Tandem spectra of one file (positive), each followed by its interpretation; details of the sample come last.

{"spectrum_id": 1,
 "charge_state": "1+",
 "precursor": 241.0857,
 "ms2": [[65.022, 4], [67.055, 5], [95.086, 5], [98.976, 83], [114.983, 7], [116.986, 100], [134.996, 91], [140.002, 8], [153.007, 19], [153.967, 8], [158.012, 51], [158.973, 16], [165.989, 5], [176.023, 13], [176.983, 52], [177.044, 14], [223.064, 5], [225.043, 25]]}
Likely calcium adduct ion: CaC9H17N2O3+. The spectrum may be mixed. RT 0.9 min.

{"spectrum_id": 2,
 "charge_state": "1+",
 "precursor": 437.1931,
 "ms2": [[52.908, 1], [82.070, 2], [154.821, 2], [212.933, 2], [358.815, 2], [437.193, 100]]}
Best ion formula, uncertain: C24H30NaO6+. This scan alone may not settle the call. RT 0.9 min.

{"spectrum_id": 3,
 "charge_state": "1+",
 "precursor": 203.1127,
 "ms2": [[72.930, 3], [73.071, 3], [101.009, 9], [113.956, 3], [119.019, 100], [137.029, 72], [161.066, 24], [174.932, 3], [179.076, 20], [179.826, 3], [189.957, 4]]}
Likely magnesium adduct ion: MgC8H19O4+. RT 0.9 min.

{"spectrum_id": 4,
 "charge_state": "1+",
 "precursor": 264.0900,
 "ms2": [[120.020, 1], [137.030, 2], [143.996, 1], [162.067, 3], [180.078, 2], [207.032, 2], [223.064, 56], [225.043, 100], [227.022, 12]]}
Likely siloxane background ion. RT 0.9 min.

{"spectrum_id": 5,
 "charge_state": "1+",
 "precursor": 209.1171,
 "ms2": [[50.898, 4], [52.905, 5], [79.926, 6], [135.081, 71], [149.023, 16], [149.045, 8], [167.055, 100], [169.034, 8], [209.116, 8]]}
Composition C12H17O3+; not identified further. Possibly formed in the source. Some main peaks are unassigned, so the spectrum may be mixed. The spectrum may be mixed. RT 0.9 min.

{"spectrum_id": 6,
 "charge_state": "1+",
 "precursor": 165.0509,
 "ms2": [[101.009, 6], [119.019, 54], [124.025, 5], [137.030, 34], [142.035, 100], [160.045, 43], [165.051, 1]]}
Likely magnesium adduct ion: MgC6H9N2O2+. RT 0.9 min.

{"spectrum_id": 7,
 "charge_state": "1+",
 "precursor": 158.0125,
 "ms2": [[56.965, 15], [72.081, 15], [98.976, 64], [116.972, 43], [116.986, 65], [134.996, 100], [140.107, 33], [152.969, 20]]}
Likely inorganic or metal-containing ion. The spectrum may be mixed. RT 0.9 min.

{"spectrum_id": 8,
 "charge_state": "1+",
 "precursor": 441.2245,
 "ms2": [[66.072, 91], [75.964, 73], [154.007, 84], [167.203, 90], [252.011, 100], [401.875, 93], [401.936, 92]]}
Best ion formula, uncertain: C24H34NaO6+. This ion alone may not settle the call. Some main peaks are unassigned, so the spectrum may be mixed. RT 0.9 min.

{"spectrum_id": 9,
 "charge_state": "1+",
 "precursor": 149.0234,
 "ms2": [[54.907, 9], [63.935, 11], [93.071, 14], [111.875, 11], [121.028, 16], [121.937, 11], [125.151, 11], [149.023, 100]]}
Best ion formula, uncertain: C8H5O3+. RT 0.9 min.

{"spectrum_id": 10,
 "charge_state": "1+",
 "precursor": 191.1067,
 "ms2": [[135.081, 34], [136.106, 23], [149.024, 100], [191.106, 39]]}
Best ion formula, uncertain: C12H15O2+. Some main peaks are unassigned, so the spectrum may be mixed. The spectrum may be mixed. RT 1.0 min.

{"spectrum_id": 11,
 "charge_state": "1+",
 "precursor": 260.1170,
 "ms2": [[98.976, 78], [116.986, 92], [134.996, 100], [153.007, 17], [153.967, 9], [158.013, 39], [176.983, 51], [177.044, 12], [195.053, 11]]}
Likely calcium adduct ion: CaC10H22NO4+. RT 1.0 min.

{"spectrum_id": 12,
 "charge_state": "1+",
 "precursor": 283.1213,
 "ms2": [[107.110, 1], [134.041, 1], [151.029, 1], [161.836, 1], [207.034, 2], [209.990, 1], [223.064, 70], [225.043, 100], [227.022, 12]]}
Likely siloxane background ion. RT 1.0 min.

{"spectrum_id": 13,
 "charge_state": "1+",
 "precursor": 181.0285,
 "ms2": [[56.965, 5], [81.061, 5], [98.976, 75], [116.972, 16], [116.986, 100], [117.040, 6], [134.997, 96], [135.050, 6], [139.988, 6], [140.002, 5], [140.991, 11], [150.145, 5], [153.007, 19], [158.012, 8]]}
Likely inorganic or metal-containing ion. RT 1.0 min.

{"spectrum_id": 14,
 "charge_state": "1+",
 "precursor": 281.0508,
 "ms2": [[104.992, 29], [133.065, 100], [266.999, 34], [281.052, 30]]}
Likely siloxane background ion. This scan alone may not settle the call. RT 1.0 min.

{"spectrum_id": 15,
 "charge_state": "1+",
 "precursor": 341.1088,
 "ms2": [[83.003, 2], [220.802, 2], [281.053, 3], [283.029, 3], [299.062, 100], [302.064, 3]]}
Likely siloxane background ion. RT 1.0 min.

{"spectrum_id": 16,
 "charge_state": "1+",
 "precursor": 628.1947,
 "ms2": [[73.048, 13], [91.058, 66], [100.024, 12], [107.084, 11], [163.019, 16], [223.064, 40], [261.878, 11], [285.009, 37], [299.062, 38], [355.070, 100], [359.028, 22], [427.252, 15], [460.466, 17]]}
Likely siloxane background ion. RT 1.0 min.

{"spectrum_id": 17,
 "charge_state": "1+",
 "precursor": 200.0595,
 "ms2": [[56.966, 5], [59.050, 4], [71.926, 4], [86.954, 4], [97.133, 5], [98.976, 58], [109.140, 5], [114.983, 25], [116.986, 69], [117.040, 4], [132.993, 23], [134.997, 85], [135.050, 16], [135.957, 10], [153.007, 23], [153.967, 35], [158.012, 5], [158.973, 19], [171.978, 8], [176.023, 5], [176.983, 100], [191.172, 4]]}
Likely calcium adduct ion: CaC8H13N2Na+. The spectrum may be mixed. RT 1.0 min.

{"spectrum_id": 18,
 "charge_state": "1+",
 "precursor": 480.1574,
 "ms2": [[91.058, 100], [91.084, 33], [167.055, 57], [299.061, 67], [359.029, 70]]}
Likely siloxane background ion. RT 1.0 min.

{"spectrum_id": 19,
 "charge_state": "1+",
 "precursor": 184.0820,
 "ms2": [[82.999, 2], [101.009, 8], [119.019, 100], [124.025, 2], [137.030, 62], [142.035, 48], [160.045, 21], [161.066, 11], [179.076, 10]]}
Likely magnesium adduct ion: MgC7H14NO3+. RT 1.0 min.

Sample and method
Organism or sample type: Homo sapiens
Instrument: Thermo Scientific Q Exactive Orbitrap
This injection: time: 1 month after transplantation; material: cerebrospinal fluid; treatment: intracerebroventricular transplantation of allogeneic neural stem cells; method: lipidomics positive mode; clinical group: secondary progressive multiple sclerosis; time group: FU1
Dataset: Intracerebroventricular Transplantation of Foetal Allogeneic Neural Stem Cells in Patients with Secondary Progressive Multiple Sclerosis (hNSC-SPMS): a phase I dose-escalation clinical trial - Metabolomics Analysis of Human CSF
